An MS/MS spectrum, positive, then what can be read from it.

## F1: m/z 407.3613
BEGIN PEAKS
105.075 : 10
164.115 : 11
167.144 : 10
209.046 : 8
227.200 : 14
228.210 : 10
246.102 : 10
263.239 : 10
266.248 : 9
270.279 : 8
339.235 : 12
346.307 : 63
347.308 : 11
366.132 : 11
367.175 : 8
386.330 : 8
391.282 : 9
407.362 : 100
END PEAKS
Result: Best ion formula, uncertain: C23H48N2NaO2+. This ion alone may not settle the call. Eluted at 374 s.

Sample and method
Species: Homo sapiens
Instrument: maXis
This injection: material: skin swab
Dataset: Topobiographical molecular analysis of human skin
